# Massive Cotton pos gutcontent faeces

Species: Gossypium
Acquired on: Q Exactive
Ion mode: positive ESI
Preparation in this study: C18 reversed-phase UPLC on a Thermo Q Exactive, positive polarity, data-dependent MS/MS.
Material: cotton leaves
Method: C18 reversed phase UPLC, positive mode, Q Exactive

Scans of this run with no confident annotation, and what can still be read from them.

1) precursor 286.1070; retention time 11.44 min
123.0389  440 / 208.0139  496 / 221.9305  433 / 234.9002  750 / 250.1523  417 / 256.0599  2059
271.0839  4885 C15H13NO4+• / 286.1074  9999 C16H16NO4+ precursor
Annotation: Likely formula C16H15NO4 ([M+H]+, ion C16H16NO4+). A better scan would help confirm this.

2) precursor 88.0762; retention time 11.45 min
60.0451  9999 C2H6NO+ / 70.0658  2295 C4H8N+ / 88.0763  1946 C4H10NO+ precursor
Annotation: Likely formula C4H9NO ([M+H]+, ion C4H10NO+).
Structure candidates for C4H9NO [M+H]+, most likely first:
  N-ethylacetamide, CCNC(C)=O, p=32%
  Butyramide, CCCC(N)=O, p=8%
  something else, p=60%

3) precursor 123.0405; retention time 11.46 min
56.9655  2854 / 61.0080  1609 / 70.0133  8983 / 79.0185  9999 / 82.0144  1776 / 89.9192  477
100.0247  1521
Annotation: Reads as magnesium adduct ion (MgC4H7N2O+).

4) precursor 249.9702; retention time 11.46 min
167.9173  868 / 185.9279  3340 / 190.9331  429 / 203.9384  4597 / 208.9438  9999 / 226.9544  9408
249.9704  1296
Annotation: Likely inorganic or metal-containing ion.

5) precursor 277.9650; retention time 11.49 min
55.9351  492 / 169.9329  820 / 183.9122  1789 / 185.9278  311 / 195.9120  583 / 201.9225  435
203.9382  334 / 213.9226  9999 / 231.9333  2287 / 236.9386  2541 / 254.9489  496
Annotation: Likely inorganic or metal-containing ion.

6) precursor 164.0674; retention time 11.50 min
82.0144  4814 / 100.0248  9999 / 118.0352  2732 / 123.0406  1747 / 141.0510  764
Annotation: Reads as magnesium adduct ion (MgC6H10N3O+).

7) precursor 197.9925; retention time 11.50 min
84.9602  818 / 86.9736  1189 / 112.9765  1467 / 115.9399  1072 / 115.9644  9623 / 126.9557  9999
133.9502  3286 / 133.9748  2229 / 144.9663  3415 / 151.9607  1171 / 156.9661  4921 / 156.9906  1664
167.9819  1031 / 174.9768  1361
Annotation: Likely inorganic or metal-containing ion.

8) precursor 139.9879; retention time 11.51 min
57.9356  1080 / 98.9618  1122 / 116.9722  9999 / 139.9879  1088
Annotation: Likely inorganic or metal-containing ion.
